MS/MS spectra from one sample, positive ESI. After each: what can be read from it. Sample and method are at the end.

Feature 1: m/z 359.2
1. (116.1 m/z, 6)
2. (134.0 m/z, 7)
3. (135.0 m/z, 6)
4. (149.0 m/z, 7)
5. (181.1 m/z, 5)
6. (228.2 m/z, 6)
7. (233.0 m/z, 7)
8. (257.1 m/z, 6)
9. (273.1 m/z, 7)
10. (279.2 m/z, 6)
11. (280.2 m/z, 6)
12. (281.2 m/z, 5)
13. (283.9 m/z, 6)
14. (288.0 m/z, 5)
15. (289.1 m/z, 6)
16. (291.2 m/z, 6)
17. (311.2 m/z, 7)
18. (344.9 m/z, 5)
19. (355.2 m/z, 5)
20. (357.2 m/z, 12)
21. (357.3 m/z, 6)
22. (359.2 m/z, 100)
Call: Best ion formula, uncertain: C20H32NaO4+. Retention time: 234 s.

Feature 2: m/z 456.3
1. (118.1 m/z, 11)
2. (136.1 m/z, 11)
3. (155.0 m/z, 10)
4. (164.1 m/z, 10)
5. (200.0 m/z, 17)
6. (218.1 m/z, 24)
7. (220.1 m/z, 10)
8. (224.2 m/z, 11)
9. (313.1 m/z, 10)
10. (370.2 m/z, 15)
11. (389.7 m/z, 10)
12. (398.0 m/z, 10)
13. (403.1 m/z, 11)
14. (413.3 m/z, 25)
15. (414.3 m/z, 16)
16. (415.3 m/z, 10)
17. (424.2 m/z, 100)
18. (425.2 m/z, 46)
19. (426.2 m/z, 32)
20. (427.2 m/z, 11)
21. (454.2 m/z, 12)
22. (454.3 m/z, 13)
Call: Best ion formula, uncertain: C25H34N3O5+. The call may need more than this one scan. Confidence 0.58. Retention time: 291 s.

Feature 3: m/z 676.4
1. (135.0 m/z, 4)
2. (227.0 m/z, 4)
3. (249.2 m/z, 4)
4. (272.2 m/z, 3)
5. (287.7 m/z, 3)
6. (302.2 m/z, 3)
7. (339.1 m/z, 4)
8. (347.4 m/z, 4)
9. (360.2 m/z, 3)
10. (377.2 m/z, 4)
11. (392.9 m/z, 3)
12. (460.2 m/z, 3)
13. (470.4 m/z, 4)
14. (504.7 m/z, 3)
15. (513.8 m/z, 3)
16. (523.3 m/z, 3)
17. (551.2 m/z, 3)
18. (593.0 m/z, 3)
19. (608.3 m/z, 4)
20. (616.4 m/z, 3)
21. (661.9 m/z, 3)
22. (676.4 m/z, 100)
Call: Ion formula C37H59N5NaO5+; adduct and structure open. Another ion of the same compound would help confirm this. Retention time: 315 s.

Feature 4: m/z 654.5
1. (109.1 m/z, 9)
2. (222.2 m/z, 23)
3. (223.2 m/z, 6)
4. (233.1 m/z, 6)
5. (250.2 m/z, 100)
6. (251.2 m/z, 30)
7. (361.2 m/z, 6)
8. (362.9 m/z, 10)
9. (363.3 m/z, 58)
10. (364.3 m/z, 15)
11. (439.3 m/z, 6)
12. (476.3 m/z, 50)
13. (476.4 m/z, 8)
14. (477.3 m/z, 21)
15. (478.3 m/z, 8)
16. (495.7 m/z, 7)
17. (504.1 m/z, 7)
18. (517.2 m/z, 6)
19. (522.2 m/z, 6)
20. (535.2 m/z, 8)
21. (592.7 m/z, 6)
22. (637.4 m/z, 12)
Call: [M+H]+ of C37H59N5O5; probably dragonamide A, C#CCCCCC(C)C(=O)N(C)C(C(=O)N(C)C(C(=O)N(C)C(C(=O)N(C)C(Cc1ccccc1)C(N)=O)C(C)C)C(C)C)C(C)C or a near isomer. Confidence 0.72. Retention time: 317 s.
Ranked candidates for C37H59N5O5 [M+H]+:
- dragonamide A, C#CCCCCC(C)C(=O)N(C)C(C(=O)N(C)C(C(=O)N(C)C(C(=O)N(C)C(Cc1ccccc1)C(N)=O)C(C)C)C(C)C)C(C)C 0.72
- none of these 0.28

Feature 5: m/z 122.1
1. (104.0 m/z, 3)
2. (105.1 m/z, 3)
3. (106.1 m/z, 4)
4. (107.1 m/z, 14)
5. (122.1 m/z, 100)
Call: Ion formula C8H12N+; adduct and structure open. Retention time: 424 s.

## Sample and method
Organism or sample type: Cyanobacteria
MS platform: maXis
Preparation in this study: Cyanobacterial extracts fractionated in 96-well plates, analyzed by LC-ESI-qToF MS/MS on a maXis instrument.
Sample: method: LC-ESI-qToF MS/MS, maXis
Title: Cyanobacteria
MassIVE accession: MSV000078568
